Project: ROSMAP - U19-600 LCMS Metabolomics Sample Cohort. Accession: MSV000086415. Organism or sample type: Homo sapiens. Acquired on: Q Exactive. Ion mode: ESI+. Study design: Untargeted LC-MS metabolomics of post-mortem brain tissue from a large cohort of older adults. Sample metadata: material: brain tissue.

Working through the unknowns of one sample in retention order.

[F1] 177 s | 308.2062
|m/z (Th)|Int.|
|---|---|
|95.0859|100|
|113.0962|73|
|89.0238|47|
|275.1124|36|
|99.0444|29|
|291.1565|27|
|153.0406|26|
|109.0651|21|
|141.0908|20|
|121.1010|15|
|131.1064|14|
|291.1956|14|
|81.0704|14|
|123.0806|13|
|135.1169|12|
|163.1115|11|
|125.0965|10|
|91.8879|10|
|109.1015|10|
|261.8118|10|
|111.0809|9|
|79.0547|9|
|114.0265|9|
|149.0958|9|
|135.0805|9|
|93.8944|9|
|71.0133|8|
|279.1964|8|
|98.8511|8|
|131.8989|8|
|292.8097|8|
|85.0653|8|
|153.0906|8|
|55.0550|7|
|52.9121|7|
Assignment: C14H30NO6+; most likely C14H26O6 as [M+NH4]+. No structure assigned. Estimated probability 0.72.
Assigned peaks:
  55.0550: C4H7+
  71.0133: C3H3O2+
  79.0547: C6H7+
  81.0704: C6H9+
  85.0653: C5H9O+
  89.0238: C3H5O3+
  95.0859: C7H11+
  99.0444: C5H7O2+
  109.0651: C7H9O+
  109.1015: C8H13+
  111.0809: C7H11O+
  113.0962: C7H13O+
  121.1010: C9H13+
  123.0806: C8H11O+
  125.0965: C8H13O+
  131.1064: C7H15O2+
  135.0805: C9H11O+
  135.1169: C10H15+
  141.0908: C8H13O2+
  149.0958: C10H13O+
  153.0906: C9H13O2+
  163.1115: C11H15O+

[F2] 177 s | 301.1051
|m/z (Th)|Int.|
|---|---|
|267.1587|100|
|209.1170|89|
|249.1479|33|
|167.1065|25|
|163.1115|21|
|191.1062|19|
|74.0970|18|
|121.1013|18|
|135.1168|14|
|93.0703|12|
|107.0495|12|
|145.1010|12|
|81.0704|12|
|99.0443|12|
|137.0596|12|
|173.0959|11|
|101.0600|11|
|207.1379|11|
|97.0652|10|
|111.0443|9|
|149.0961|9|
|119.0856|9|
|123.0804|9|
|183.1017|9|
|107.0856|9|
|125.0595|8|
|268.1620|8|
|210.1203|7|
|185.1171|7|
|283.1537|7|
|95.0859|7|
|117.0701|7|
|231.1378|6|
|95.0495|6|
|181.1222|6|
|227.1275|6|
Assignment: By mass alone: 173.0959 C12H13O+, 163.1115 C11H15O+, 149.0961 C10H13O+, 145.1010 C11H13+, 135.1168 C10H15+, 125.0595 C7H9O2+, 123.0804 C8H11O+, 121.1013 C9H13+, 119.0856 C9H11+, 117.0701 C9H9+, 111.0443 C6H7O2+, 107.0856 C8H11+, 107.0495 C7H7O+, 101.0600 C5H9O2+, 99.0443 C5H7O2+, 97.0652 C6H9O+, 95.0859 C7H11+, 95.0495 C6H7O+, 93.0703 C7H9+, 81.0704 C6H9+.

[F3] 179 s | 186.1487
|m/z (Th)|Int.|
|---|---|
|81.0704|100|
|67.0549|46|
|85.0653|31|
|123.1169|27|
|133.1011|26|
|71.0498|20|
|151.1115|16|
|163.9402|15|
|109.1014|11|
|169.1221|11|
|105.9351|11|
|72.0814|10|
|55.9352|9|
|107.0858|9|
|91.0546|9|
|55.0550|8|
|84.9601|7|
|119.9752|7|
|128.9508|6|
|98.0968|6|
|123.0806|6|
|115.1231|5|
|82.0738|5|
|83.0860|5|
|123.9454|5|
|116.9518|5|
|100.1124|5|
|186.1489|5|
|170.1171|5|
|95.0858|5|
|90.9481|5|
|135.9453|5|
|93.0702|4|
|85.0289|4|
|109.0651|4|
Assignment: C10H20NO2+; most likely C10H16O2 as [M+NH4]+. No structure assigned. Estimated probability 0.80.
Assigned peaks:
  55.0550: C4H7+
  67.0549: C5H7+
  71.0498: C4H7O+
  81.0704: C6H9+
  83.0860: C6H11+
  85.0289: C4H5O2+
  85.0653: C5H9O+
  91.0546: C7H7+
  93.0702: C7H9+
  95.0858: C7H11+
  107.0858: C8H11+
  109.0651: C7H9O+
  109.1014: C8H13+
  123.0806: C8H11O+
  123.1169: C9H15+
  133.1011: C10H13+
  151.1115: C10H15O+
  169.1221: C10H17O2+
  170.1171: C9H16NO2+
  186.1489: C10H20NO2+ precursor

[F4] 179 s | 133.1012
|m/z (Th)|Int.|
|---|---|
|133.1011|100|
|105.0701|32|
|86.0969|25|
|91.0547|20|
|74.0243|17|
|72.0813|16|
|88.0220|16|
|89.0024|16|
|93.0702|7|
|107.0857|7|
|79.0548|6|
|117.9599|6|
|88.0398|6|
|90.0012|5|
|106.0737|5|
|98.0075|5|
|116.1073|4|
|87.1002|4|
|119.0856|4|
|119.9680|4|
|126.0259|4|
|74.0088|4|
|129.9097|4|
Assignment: Mass differences fit C2H4 to 105.0701, C3H6 to 91.0547. By mass alone: 119.0856 C9H11+, 107.0857 C8H11+, 105.0701 C8H9+, 93.0702 C7H9+, 91.0547 C7H7+.

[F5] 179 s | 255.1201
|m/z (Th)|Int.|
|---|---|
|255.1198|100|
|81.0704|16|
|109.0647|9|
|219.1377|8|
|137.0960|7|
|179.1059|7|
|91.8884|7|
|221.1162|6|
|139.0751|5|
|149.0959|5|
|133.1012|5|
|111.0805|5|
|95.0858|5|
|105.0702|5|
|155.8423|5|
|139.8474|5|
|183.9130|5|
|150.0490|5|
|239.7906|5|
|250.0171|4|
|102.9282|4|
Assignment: C11H20NaO5+; most likely C11H20O5 as [M+Na]+. No structure assigned. This scan alone may not settle the call. Estimated probability 0.75.
Assigned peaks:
  81.0704: C6H9+
  95.0858: C7H11+
  105.0702: C8H9+
  109.0647: C7H9O+
  111.0805: C7H11O+
  133.1012: C10H13+
  137.0960: C9H13O+
  139.0751: C8H11O2+
  149.0959: C10H13O+
  179.1059: C11H15O2+
  255.1198: C11H20NaO5+ precursor

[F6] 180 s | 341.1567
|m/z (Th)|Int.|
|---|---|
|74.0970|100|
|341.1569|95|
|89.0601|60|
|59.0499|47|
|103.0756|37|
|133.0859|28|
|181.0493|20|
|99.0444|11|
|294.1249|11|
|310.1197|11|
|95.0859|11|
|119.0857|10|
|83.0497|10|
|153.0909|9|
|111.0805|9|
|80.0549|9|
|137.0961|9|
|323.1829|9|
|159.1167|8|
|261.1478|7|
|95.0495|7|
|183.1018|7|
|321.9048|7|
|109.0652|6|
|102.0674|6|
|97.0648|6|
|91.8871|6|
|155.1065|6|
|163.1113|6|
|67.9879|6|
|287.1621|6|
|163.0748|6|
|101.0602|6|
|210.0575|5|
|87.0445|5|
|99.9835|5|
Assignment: C15H26NaO7+; most likely C15H26O7 as [M+Na]+. No structure assigned. This ion alone may not settle the call. Estimated probability 0.89.
Assigned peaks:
  59.0499: C3H7O+
  83.0497: C5H7O+
  87.0445: C4H7O2+
  89.0601: C4H9O2+
  95.0495: C6H7O+
  95.0859: C7H11+
  97.0648: C6H9O+
  99.0444: C5H7O2+
  101.0602: C5H9O2+
  103.0756: C5H11O2+
  109.0652: C7H9O+
  111.0805: C7H11O+
  119.0857: C9H11+
  133.0859: C6H13O3+
  137.0961: C9H13O+
  153.0909: C9H13O2+
  155.1065: C9H15O2+
  159.1167: C12H15+
  163.0748: C10H11O2+
  163.1113: C11H15O+
  181.0493: C9H9O4+
  183.1018: C10H15O3+
  341.1569: C15H26NaO7+ precursor

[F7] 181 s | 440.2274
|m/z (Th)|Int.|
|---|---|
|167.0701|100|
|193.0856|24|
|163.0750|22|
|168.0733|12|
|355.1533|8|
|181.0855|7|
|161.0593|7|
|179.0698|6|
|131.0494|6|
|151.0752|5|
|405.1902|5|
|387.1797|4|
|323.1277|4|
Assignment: [M+NH4]+ of C22H30O8; best candidate, uncertain: 5,5'-Dimethoxysecoisolariciresinol, COc1cc(CC(CO)C(CO)Cc2cc(OC)c(O)c(OC)c2)cc(OC)c1O. Class: Dibenzylbutane lignans. Estimated probability 0.53.
Ranked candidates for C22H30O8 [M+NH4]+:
  5,5'-Dimethoxysecoisolariciresinol, COc1cc(CC(CO)C(CO)Cc2cc(OC)c(O)c(OC)c2)cc(OC)c1O: 53%
  other: 47%
Assigned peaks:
  131.0494: C9H7O+
  151.0752: C9H11O2+
  161.0593: C10H9O2+
  163.0750: C10H11O2+
  167.0701: C9H11O3+
  179.0698: C10H11O3+
  181.0855: C10H13O3+
  193.0856: C11H13O3+
  323.1277: C20H19O4+
  387.1797: C22H27O6+
  405.1902: C22H29O7+

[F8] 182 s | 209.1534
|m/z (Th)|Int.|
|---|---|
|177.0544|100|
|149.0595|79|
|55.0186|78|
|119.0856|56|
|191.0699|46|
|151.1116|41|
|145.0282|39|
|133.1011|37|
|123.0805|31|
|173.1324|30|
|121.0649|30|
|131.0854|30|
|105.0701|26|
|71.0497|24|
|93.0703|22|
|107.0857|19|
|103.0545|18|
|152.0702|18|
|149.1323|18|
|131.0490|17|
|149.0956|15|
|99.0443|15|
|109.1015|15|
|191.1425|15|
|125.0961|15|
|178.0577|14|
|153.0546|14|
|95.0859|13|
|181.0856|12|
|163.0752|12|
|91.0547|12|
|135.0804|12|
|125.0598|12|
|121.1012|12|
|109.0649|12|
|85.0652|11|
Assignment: Ion formula C13H21O2+; adduct and structure open. Estimated probability 1.00.
Assigned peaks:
  55.0186: C3H3O+
  71.0497: C4H7O+
  85.0652: C5H9O+
  91.0547: C7H7+
  93.0703: C7H9+
  95.0859: C7H11+
  99.0443: C5H7O2+
  103.0545: C8H7+
  105.0701: C8H9+
  107.0857: C8H11+
  109.0649: C7H9O+
  109.1015: C8H13+
  119.0856: C9H11+
  121.0649: C8H9O+
  121.1012: C9H13+
  123.0805: C8H11O+
  125.0598: C7H9O2+
  125.0961: C8H13O+
  131.0854: C10H11+
  133.1011: C10H13+
  135.0804: C9H11O+
  149.0956: C10H13O+
  149.1323: C11H17+
  151.1116: C10H15O+
  173.1324: C13H17+
  191.1425: C13H19O+

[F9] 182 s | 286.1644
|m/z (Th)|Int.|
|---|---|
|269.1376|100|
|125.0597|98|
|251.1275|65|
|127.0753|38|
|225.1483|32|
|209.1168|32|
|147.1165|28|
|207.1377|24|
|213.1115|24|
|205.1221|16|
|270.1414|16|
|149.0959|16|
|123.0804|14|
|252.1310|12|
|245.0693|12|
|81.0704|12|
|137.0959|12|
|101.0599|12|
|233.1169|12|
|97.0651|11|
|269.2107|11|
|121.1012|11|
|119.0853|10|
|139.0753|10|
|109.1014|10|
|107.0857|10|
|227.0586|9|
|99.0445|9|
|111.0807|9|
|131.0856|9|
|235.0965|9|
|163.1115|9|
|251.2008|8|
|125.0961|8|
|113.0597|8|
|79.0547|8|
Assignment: C14H24NO5+; most likely C14H20O5 as [M+NH4]+. No structure assigned. Estimated probability 0.97.
Assigned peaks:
  79.0547: C6H7+
  81.0704: C6H9+
  97.0651: C6H9O+
  99.0445: C5H7O2+
  101.0599: C5H9O2+
  107.0857: C8H11+
  109.1014: C8H13+
  111.0807: C7H11O+
  113.0597: C6H9O2+
  119.0853: C9H11+
  121.1012: C9H13+
  123.0804: C8H11O+
  125.0597: C7H9O2+
  125.0961: C8H13O+
  127.0753: C7H11O2+
  131.0856: C10H11+
  137.0959: C9H13O+
  139.0753: C8H11O2+
  147.1165: C11H15+
  149.0959: C10H13O+
  163.1115: C11H15O+
  205.1221: C13H17O2+
  207.1377: C13H19O2+
  209.1168: C12H17O3+
  213.1115: C11H17O4+
  225.1483: C13H21O3+
  233.1169: C14H17O3+
  251.1275: C14H19O4+

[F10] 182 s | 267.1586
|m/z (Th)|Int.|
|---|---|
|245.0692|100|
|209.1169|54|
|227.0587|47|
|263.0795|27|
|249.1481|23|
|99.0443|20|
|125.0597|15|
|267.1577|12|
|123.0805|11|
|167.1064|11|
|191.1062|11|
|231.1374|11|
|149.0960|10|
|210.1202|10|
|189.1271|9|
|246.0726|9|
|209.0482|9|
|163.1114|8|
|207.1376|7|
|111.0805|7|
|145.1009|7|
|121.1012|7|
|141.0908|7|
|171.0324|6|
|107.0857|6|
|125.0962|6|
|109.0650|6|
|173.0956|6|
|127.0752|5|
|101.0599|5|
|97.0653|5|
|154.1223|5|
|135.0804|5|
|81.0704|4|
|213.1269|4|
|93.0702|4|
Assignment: Ion formula C15H23O4+; adduct and structure open. Some main peaks are unassigned, so the spectrum may be mixed.

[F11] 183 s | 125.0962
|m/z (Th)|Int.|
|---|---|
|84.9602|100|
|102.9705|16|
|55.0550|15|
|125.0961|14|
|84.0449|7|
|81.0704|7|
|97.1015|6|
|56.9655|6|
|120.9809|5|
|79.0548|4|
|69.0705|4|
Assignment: C8H13O+; most likely C8H12O as [M+H]+. No structure assigned. Some main peaks are unassigned, so the spectrum may be mixed.

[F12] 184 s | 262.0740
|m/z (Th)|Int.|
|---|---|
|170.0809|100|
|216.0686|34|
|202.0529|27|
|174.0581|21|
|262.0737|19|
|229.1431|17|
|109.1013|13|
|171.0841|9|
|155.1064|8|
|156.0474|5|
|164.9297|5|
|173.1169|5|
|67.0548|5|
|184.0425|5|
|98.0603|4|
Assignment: Ion formula C10H16NO5S+; adduct and structure open. Class: Carboxylic acids and derivatives. This scan alone may not settle the call. Estimated probability 0.95.
Assigned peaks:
  67.0548: C5H7+
  98.0603: C5H8NO+
  109.1013: C8H13+
  155.1064: C9H15O2+
  156.0474: C7H10NOS+
  170.0809: C8H12NO3+
  174.0581: C7H12NO2S+
  184.0425: C8H10NO2S+
  202.0529: C8H12NO3S+
  216.0686: C9H14NO3S+
  262.0737: C10H16NO5S+ precursor

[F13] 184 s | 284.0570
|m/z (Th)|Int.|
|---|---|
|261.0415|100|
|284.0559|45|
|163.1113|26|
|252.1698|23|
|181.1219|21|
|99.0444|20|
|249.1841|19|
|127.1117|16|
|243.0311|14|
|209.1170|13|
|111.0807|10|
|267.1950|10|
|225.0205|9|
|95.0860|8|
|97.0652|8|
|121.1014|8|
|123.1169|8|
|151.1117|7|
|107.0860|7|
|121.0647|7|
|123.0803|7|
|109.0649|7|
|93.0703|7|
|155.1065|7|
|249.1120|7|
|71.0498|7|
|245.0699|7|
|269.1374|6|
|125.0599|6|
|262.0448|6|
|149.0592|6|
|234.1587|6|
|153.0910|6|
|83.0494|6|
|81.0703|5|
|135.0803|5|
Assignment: Tentative composition C10H15NNaO5S+. This ion alone may not settle the call. Some main peaks are unassigned, so the spectrum may be mixed.

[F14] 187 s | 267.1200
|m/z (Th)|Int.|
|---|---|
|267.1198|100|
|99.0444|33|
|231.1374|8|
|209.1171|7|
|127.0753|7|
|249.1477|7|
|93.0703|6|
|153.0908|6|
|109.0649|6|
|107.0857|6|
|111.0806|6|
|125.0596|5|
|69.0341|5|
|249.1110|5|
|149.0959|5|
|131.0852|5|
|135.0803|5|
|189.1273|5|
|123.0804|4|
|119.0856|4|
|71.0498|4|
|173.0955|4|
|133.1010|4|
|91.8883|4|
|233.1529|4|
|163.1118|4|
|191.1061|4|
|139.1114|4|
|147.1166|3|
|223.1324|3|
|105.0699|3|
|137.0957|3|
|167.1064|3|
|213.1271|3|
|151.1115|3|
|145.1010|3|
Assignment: Tentative composition C12H20NaO5+. Estimated probability 0.56.
Assigned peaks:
  69.0341: C4H5O+
  71.0498: C4H7O+
  93.0703: C7H9+
  99.0444: C5H7O2+
  105.0699: C8H9+
  107.0857: C8H11+
  109.0649: C7H9O+
  111.0806: C7H11O+
  119.0856: C9H11+
  123.0804: C8H11O+
  125.0596: C7H9O2+
  127.0753: C7H11O2+
  131.0852: C10H11+
  133.1010: C10H13+
  135.0803: C9H11O+
  137.0957: C9H13O+
  139.1114: C9H15O+
  145.1010: C11H13+
  147.1166: C11H15+
  149.0959: C10H13O+
  151.1115: C10H15O+
  153.0908: C9H13O2+
  163.1118: C11H15O+
  167.1064: C10H15O2+
  173.0955: C12H13O+
  191.1061: C12H15O2+
  209.1171: C12H17O3+
  267.1198: C12H20NaO5+ precursor

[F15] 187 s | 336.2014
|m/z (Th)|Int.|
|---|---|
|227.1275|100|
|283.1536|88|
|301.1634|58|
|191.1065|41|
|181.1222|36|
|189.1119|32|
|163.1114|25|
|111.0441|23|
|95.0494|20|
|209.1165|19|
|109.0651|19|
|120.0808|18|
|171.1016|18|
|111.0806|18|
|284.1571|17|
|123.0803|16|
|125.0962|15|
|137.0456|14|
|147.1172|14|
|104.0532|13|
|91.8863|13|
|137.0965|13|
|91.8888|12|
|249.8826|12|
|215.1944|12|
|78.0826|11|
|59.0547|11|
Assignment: A weak lead: MG 12:2;O3, C15H26O7, [M+NH4]+. Estimated probability 0.71.
Assigned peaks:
  95.0494: C6H7O+
  109.0651: C7H9O+
  111.0441: C6H7O2+
  111.0806: C7H11O+
  123.0803: C8H11O+
  125.0962: C8H13O+
  137.0456: C4H9O5+
  137.0965: C9H13O+
  147.1172: C11H15+
  163.1114: C11H15O+
  171.1016: C9H15O3+
  181.1222: C11H17O2+
  189.1119: C9H17O4+
  191.1065: C12H15O2+
  209.1165: C12H17O3+
  227.1275: C12H19O4+
  283.1536: C15H23O5+

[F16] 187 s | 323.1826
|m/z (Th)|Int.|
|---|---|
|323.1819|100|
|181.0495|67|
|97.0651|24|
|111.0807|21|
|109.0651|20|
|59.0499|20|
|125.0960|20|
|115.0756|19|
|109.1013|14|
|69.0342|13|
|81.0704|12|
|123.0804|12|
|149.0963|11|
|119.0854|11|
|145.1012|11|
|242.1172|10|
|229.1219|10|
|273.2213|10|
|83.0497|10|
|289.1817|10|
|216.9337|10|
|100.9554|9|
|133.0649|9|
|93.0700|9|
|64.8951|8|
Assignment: Tentative composition C16H28NaO5+. This ion alone may not settle the call. Estimated probability 0.70.
Assigned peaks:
  59.0499: C3H7O+
  69.0342: C4H5O+
  81.0704: C6H9+
  83.0497: C5H7O+
  93.0700: C7H9+
  97.0651: C6H9O+
  109.0651: C7H9O+
  109.1013: C8H13+
  111.0807: C7H11O+
  115.0756: C6H11O2+
  119.0854: C9H11+
  123.0804: C8H11O+
  125.0960: C8H13O+
  133.0649: C9H9O+
  145.1012: C11H13+
  149.0963: C10H13O+
  323.1819: C16H28NaO5+ precursor
